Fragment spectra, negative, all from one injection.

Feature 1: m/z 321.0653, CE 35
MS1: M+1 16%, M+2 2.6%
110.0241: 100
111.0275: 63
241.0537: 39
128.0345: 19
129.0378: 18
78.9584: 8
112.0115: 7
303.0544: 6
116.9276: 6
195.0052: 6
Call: Composition C11H14NO10-; not identified further. What was isolated is the M+1 isotope of that ion. Elutes at 264 s.

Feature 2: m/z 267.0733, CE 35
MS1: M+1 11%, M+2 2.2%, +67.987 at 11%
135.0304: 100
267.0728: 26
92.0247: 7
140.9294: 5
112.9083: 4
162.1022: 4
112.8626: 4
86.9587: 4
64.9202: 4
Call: Likely formula C10H12N4O5 ([M-H]-, ion C10H11N4O5-). Elutes at 265 s.
Ranked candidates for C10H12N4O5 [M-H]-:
Allopurinol riboside, OCC1OC(n2ncc3c(O)ncnc32)C(O)C1O 30%
Inosine, O=c1nc[nH]c2c1ncn2C1OC(CO)C(O)C1O 11%
O=c1ncn(C2OC(CO)C(O)C2O)c2nc[nH]c12 7%
other 52%
Peak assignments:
267.0728: precursor
135.0304: C5H3N4O-
92.0247: C4H2N3-

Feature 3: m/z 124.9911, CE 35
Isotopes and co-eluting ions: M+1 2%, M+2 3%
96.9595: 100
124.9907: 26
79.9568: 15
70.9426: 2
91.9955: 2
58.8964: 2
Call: [M-H]- of C2H6O4S; best candidate, uncertain: Isethionic acid, O=S(=O)(O)CCO. Elutes at 265 s.
Ranked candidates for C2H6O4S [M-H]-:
Isethionic acid, O=S(=O)(O)CCO 63%
other 37%
Peak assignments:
124.9907: precursor
96.9595: HO4S-

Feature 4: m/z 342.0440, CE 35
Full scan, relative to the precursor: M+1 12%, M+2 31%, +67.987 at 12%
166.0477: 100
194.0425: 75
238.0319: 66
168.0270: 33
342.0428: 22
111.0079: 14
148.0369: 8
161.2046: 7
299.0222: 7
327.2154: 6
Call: Likely formula C11H15NO10 ([M+Na-2H]-, ion C11H13NNaO10-). Likely class: Carboxylic acids and derivatives. Another ion of the same compound would help confirm this. Elutes at 266 s.
Peak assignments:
342.0428: precursor
238.0319: C8H9NNaO6-
194.0425: C7H9NNaO4-
168.0270: C5H7NNaO4-
166.0477: C6H9NNaO3-
148.0369: C6H7NNaO2-
111.0079: C5H3O3-

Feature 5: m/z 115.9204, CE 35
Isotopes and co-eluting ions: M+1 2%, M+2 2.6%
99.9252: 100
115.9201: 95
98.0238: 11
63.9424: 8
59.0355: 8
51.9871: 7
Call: Likely inorganic or metal-containing ion. Elutes at 266 s.

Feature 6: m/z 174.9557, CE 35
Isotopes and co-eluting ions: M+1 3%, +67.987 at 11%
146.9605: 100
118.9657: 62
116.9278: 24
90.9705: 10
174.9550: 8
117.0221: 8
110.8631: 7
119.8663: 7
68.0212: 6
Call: Likely calcium adduct ion: CaC3H3O6-. Elutes at 266 s.

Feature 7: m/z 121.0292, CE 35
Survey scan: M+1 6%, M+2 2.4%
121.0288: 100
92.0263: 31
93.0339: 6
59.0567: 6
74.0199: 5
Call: [M-H]- of C7H6O2; a weak lead is 4-hydroxybenzaldehyde, O=Cc1ccc(O)cc1 or something close to it. Elutes at 266 s.
Ranked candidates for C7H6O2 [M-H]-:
4-hydroxybenzaldehyde, O=Cc1ccc(O)cc1 38%
other 62%
Peak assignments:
121.0288: precursor
93.0339: C6H5O-
92.0263: C6H4O-•

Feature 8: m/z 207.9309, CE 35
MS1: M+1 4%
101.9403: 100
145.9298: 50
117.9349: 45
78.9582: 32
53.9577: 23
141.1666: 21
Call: Likely inorganic or metal-containing ion. Elutes at 267 s.

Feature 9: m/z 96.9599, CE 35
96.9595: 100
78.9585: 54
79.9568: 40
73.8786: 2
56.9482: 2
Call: Composition HO4S-; not identified further. May be an in-source fragment. Elutes at 267 s.

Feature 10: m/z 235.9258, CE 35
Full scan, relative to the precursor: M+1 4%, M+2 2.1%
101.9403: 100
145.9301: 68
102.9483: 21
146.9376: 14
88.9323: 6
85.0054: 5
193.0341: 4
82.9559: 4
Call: Likely inorganic or metal-containing ion. Elutes at 267 s.

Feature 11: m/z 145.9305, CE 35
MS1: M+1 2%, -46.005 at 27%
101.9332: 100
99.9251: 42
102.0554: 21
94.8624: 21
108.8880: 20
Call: Likely inorganic or metal-containing ion. Elutes at 268 s.

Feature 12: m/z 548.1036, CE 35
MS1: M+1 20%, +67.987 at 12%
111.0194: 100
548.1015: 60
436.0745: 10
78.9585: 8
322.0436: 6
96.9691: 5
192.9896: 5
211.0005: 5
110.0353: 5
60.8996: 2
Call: [M-H]- of C18H24N5O13P; a weak lead is Nc1ccn(C2OC(COP(=O)(O)OC3C(CO)OC(n4ccc(=O)[nH]c4=O)C3O)C(O)C2O)c(=O)n1 or something close to it. Likely class: Pyrimidine nucleotides. Elutes at 268 s.
Ranked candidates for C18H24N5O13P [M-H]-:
Nc1ccn(C2OC(COP(=O)(O)OC3C(CO)OC(n4ccc(=O)[nH]c4=O)C3O)C(O)C2O)c(=O)n1 34%
Nc1ccn(C2OC(CO)C(OP(=O)(O)OCC3OC(n4ccc(=O)[nH]c4=O)C(O)C3O)C2O)c(=O)n1 34%
Nc1ccn(C2OC(COP(=O)(O)OC3C(O)C(CO)OC3n3ccc(=O)[nH]c3=O)C(O)C2O)c(=O)n1 3%
other 29%
Peak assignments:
548.1015: precursor
436.0745: C14H19N3O11P-
322.0436: C9H13N3O8P-
211.0005: C5H8O7P-
192.9896: C5H6O6P-
111.0194: C4H3N2O2-
110.0353: C4H4N3O-
96.9691: H2O4P-
78.9585: O3P-

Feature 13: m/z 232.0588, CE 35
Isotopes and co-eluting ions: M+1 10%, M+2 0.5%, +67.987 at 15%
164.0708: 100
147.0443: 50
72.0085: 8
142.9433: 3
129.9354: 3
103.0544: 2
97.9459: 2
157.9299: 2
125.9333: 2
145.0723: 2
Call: [M-H+HCOONa]- of C9H11NO2, probably Phenylalanine, NC(Cc1ccccc1)C(=O)O. Another ion of the same compound would help confirm this. Elutes at 269 s.
Peak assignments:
164.0708: C9H10NO2-
147.0443: C9H7O2-
72.0085: C2H2NO2-

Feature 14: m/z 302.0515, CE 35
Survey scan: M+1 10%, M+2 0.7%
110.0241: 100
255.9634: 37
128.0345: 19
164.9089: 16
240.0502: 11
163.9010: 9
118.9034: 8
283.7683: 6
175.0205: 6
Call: Ion formula probably C11H12NO9-. This scan alone may not settle the call. Elutes at 269 s.
Peak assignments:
240.0502: C10H10NO6-
128.0345: C5H6NO3-
110.0241: C5H4NO2-

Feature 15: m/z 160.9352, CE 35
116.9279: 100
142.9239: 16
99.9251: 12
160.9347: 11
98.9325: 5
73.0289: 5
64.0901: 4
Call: Likely inorganic or metal-containing ion. Elutes at 270 s.

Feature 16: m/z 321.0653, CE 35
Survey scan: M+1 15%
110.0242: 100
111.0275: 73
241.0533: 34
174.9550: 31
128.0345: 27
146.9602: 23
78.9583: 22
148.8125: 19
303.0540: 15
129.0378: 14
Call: Ion formula probably C11H14NO10-. What was isolated is the M+1 isotope of that ion. Elutes at 270 s.

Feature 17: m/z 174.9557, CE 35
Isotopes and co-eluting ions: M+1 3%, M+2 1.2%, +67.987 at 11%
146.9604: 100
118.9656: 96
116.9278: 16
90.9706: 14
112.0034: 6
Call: Likely calcium adduct ion: CaC3H3O6-. Elutes at 271 s.

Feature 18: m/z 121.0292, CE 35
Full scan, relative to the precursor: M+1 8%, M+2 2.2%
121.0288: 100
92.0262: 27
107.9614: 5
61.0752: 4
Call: Ion formula probably C7H5O2-. Elutes at 271 s.
Ranked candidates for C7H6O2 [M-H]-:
4-hydroxybenzaldehyde, O=Cc1ccc(O)cc1 27%
other 73%
Peak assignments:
121.0288: precursor
92.0262: C6H4O-•

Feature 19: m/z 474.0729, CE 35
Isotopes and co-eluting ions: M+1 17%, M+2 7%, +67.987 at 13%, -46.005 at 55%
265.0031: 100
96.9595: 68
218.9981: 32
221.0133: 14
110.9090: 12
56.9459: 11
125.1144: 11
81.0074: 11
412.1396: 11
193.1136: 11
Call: Ranked ion formulas (unconfirmed): C18H20NO12S- 0.21. Elutes at 271 s.

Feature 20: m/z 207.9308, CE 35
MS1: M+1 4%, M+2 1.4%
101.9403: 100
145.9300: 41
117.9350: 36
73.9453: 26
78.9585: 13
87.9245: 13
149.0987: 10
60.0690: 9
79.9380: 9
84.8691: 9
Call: Likely inorganic or metal-containing ion. Elutes at 271 s.

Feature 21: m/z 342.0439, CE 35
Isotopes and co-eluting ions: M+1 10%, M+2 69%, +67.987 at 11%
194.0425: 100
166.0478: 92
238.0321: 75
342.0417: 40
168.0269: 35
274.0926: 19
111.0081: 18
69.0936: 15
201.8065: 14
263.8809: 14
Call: Likely formula C11H15NO10 ([M+Na-2H]-, ion C11H13NNaO10-). Another ion of the same compound would help confirm this. Elutes at 272 s.
Peak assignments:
342.0417: precursor
238.0321: C8H9NNaO6-
194.0425: C7H9NNaO4-
168.0269: C5H7NNaO4-
166.0478: C6H9NNaO3-
111.0081: C5H3O3-

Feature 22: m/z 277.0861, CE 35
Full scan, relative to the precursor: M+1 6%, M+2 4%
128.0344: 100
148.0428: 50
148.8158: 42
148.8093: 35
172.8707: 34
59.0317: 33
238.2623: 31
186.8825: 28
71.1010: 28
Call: [M-H]- of C10H18N2O5S; best candidate, uncertain: gamma-Glutamylmethionine, CSCCC(NC(=O)CCC(N)C(=O)O)C(=O)O. Much of the strong signal is not assigned to this ion. Elutes at 272 s.

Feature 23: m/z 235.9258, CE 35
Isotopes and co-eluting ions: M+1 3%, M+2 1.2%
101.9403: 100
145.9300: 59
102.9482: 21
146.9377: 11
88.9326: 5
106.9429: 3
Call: Likely inorganic or metal-containing ion. Elutes at 273 s.

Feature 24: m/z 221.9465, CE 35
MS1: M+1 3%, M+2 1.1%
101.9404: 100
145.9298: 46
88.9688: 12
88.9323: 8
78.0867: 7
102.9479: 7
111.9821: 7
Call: Likely inorganic or metal-containing ion. Elutes at 273 s.

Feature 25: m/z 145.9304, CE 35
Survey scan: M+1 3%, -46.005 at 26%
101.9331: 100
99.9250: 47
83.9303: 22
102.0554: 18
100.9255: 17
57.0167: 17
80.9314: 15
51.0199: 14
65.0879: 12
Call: Likely inorganic or metal-containing ion. Elutes at 273 s.

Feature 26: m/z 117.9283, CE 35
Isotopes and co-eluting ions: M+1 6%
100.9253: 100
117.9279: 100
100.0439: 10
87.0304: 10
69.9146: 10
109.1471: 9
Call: Likely inorganic or metal-containing ion. This scan alone may not settle the call. Elutes at 273 s.

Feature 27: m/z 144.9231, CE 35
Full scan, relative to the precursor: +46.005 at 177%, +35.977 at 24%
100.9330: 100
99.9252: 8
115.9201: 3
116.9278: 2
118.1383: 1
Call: Likely inorganic or metal-containing ion. Elutes at 274 s.

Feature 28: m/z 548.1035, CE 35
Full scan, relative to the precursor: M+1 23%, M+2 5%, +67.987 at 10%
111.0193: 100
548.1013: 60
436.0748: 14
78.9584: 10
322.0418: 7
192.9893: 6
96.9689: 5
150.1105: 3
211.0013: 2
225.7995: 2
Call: [M-H]- of C18H24N5O13P; a weak lead is Nc1ccn(C2OC(COP(=O)(O)OC3C(CO)OC(n4ccc(=O)[nH]c4=O)C3O)C(O)C2O)c(=O)n1 or something close to it. Elutes at 274 s.
Ranked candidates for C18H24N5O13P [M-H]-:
Nc1ccn(C2OC(COP(=O)(O)OC3C(CO)OC(n4ccc(=O)[nH]c4=O)C3O)C(O)C2O)c(=O)n1 34%
Nc1ccn(C2OC(CO)C(OP(=O)(O)OCC3OC(n4ccc(=O)[nH]c4=O)C(O)C3O)C2O)c(=O)n1 34%
Nc1ccn(C2OC(COP(=O)(O)OC3C(O)C(CO)OC3n3ccc(=O)[nH]c3=O)C(O)C2O)c(=O)n1 3%
other 29%
Peak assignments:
548.1013: precursor
436.0748: C14H19N3O11P-
192.9893: C5H6O6P-
111.0193: C4H3N2O2-
96.9689: H2O4P-
78.9584: O3P-

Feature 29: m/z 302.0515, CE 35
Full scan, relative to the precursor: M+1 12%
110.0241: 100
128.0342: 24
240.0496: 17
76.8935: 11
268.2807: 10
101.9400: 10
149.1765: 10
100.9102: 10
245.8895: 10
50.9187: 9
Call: Ion formula probably C11H12NO9-. Another ion of the same compound would help confirm this. Elutes at 275 s.
Peak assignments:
240.0496: C10H10NO6-
128.0342: C5H6NO3-
110.0241: C5H4NO2-

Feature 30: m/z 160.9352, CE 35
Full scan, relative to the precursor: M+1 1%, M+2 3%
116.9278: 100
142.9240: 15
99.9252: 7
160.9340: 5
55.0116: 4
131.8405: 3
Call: Likely inorganic or metal-containing ion. Elutes at 275 s.

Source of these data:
Organism or sample type: Homo sapiens
MS platform: Thermo Fusion Tribrid Orbitrap
Sample metadata: clinical group: ulcerative colitis; treatment: before FMT-AID; material: colon biopsy; sample source: Biopsy; chromatography: Reversed phase; ACQUITY UPLC CSH C18 (100 x 1 mm, 1.7 um)
Dataset: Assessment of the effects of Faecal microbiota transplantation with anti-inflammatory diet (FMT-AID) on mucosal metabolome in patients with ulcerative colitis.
